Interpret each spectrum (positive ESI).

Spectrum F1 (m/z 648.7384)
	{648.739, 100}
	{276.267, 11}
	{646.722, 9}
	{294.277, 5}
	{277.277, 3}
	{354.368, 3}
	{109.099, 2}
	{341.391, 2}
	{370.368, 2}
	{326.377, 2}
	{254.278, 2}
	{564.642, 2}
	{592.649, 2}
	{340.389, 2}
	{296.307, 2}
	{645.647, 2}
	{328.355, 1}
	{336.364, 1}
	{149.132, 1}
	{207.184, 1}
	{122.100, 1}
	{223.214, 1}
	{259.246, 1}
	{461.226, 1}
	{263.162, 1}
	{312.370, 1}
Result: Best ion formula, uncertain: C45H94N+. RT = 598 s

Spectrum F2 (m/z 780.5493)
	{184.073, 100}
	{146.982, 20} C2H5NaO4P+
	{597.480, 11}
	{780.547, 7} precursor
	{721.479, 6} C39H71NaO8P+ (C3H9N lost)
	{598.488, 5}
	{575.500, 5} C35H68NaO4+
	{164.992, 2}
	{722.488, 2}
	{576.509, 1}
	{185.076, 1}
	{599.497, 1}
	{123.116, 1}
	{124.999, 1}
	{207.998, 1}
Result: Best ion formula, uncertain: C42H80NNaO8P+. RT = 600 s

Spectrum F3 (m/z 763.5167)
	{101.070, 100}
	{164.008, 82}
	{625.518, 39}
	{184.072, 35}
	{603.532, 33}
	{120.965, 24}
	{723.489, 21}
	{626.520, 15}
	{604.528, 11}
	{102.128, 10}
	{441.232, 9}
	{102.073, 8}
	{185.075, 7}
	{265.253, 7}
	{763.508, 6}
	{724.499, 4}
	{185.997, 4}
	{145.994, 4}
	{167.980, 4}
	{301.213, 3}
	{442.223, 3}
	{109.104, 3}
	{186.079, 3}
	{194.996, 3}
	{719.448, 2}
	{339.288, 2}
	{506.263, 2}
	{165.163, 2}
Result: Fragments with one fitting formula: 102.128 C6H16N+, 101.070 C4H9N2O+. RT = 617 s

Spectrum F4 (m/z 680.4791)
	{495.264, 100}
	{551.328, 82} C34H48O4P+
	{607.391, 47} C38H56O4P+ (C4H11N lost)
	{552.328, 29} C33H47NO4P+
	{496.268, 26}
	{663.453, 25} C42H64O4P+ (NH3 lost)
	{439.199, 24}
	{608.393, 20}
	{664.455, 8}
	{553.328, 7}
	{609.393, 7}
	{497.272, 6}
	{440.215, 4}
	{363.173, 3}
	{356.386, 3}
	{383.142, 3}
	{665.462, 3}
	{498.272, 2}
	{384.140, 2}
	{495.342, 1}
	{495.182, 1}
	{631.412, 1}
	{678.728, 1}
Result: Best ion formula, uncertain: C42H67NO4P+. Likely class: Organic phosphoric acids and derivatives. RT = 615 s

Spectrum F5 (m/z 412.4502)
	{300.326, 100} C19H42NO+
	{340.358, 83} C22H46NO+ (C5H12 lost)
	{282.314, 75}
	{284.332, 55} C19H42N+
	{410.471, 50}
	{341.359, 36}
	{283.317, 25}
	{301.327, 20}
	{412.449, 17} precursor
	{310.344, 14}
	{285.340, 11}
	{268.293, 9}
	{322.338, 7}
	{410.400, 7}
	{324.367, 7}
	{152.146, 6}
	{342.354, 6}
	{254.291, 6}
	{312.363, 6} C21H46N+
	{167.165, 6}
	{356.383, 6}
	{312.318, 6}
	{156.175, 5} C10H22N+
	{263.180, 5}
	{158.192, 5}
	{169.085, 5}
	{176.070, 5}
	{194.183, 5}
Result: Ion C27H58NO+, likely [M]+ of C27H58NO; structure open. This scan alone may not settle the call. RT = 597 s

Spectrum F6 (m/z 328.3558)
	{282.315, 100} C19H40N+ (C2H6O lost)
	{283.318, 28}
	{328.355, 10}
	{284.321, 5}
	{198.220, 3}
	{326.380, 3}
	{184.205, 3}
	{240.263, 3}
	{268.300, 3}
	{212.238, 2}
	{128.146, 2}
	{156.177, 2}
	{142.162, 2}
	{326.065, 1}
	{129.149, 1}
	{326.353, 1}
	{216.132, 1}
	{199.216, 1}
	{217.148, 1}
	{185.208, 1}
	{213.246, 1}
	{148.124, 1}
Result: Ion C21H46NO+, likely [M+H]+ of C21H45NO; structure open. This scan alone may not settle the call. RT = 602 s

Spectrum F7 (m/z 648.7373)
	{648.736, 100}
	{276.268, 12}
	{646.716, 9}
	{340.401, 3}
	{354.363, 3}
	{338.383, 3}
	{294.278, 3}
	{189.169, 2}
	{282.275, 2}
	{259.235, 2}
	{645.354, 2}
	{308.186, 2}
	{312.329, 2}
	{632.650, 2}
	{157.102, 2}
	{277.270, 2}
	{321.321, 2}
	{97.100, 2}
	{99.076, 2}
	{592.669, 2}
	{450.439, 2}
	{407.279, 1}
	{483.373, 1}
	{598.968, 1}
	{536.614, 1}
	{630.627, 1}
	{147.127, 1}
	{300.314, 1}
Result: Best ion formula, uncertain: C45H94N+. RT = 597 s

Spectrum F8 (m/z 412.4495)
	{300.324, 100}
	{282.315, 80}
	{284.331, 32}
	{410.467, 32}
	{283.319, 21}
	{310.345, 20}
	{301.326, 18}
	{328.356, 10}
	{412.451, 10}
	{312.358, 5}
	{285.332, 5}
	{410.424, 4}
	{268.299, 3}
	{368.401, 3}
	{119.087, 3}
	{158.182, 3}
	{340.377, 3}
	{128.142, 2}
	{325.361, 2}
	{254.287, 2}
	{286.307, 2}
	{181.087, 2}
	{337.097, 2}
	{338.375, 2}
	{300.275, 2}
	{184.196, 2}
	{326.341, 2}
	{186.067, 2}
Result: Composition C27H58NO+; not identified further. This scan alone may not settle the call. RT = 600 s

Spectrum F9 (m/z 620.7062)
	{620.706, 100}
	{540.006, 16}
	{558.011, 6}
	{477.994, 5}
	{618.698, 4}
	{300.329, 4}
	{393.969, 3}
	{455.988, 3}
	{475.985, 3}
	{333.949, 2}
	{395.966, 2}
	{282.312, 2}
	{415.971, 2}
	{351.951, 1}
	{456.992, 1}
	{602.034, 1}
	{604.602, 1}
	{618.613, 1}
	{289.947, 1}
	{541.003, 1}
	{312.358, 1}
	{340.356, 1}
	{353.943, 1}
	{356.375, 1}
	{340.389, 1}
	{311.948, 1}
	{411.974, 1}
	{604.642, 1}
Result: Likely inorganic or metal-containing ion. RT = 607 s

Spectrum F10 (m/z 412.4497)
	{282.316, 100} C19H40N+
	{300.325, 87} C19H42NO+
	{284.330, 32} C19H42N+
	{283.316, 26}
	{410.469, 23}
	{310.347, 17} C21H44N+
	{301.326, 17}
	{412.453, 16} precursor
	{328.357, 12} C21H46NO+ (C6H12 lost)
	{312.364, 11} C21H46N+
	{285.336, 7}
	{268.299, 5} C18H38N+
	{226.252, 5} C15H32N+
	{184.203, 4}
	{368.425, 4}
	{282.266, 4}
	{240.265, 3}
	{254.282, 3}
	{198.225, 3}
	{300.283, 3}
	{324.365, 3}
	{354.378, 3}
	{156.181, 3}
	{100.116, 3}
	{396.416, 3}
	{329.363, 3}
	{338.367, 3}
	{311.349, 2}
Result: Best ion formula, uncertain: C27H58NO+. RT = 601 s

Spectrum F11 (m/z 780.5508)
	{184.072, 100} C9H12O4+•
	{146.982, 20} C2H5NaO4P+
	{597.486, 11}
	{721.474, 7}
	{575.501, 6} C35H68NaO4+
	{780.550, 6} precursor
	{722.482, 4}
	{598.484, 3}
	{124.999, 3}
	{576.504, 2}
	{185.076, 2}
	{263.239, 2}
	{164.992, 1}
Result: Best ion formula, uncertain: C42H80NNaO8P+. RT = 596 s

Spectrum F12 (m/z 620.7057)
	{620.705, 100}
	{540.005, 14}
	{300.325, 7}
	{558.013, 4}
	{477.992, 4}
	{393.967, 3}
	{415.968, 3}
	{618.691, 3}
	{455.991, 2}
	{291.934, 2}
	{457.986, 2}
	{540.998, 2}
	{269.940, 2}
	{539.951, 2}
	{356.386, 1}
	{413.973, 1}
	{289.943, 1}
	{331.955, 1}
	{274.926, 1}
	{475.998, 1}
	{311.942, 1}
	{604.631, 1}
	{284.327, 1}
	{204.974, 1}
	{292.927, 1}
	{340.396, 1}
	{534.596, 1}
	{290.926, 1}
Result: Likely inorganic or metal-containing ion. RT = 610 s

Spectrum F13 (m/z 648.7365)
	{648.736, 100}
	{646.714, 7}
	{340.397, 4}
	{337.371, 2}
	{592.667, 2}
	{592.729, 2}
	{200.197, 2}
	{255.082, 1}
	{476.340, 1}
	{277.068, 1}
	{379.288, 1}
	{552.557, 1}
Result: Best ion formula, uncertain: C45H94N+. RT = 609 s

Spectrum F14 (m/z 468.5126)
	{466.532, 100}
	{356.390, 62} C23H50NO+
	{338.377, 51} C23H48N+
	{340.394, 30} C23H50N+
	{339.385, 15}
	{468.512, 15} precursor
	{230.250, 14}
	{357.391, 14}
	{212.232, 11}
	{282.314, 8}
	{156.175, 7} C10H22N+
	{186.222, 6} C12H28N+
	{157.179, 6}
	{327.354, 6}
	{394.406, 5}
	{109.104, 5}
	{231.248, 5}
	{106.065, 4}
	{341.400, 4}
	{170.200, 4}
	{310.366, 4}
	{159.194, 4}
	{98.099, 4}
	{134.061, 4}
	{171.196, 4}
	{183.179, 4}
	{307.818, 4}
Result: Best ion formula, uncertain: C31H66NO+. RT = 602 s

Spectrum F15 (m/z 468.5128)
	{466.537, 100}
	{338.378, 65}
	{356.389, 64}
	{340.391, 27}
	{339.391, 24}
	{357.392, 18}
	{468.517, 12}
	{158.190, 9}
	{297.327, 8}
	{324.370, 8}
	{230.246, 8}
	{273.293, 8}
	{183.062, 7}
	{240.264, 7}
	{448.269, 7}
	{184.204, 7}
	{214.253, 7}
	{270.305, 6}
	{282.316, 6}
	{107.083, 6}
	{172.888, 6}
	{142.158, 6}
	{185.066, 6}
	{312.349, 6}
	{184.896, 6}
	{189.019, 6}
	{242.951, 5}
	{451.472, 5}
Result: Best ion formula, uncertain: C31H66NO+. RT = 604 s

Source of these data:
Instrument: maXis
Run type: blank
Method: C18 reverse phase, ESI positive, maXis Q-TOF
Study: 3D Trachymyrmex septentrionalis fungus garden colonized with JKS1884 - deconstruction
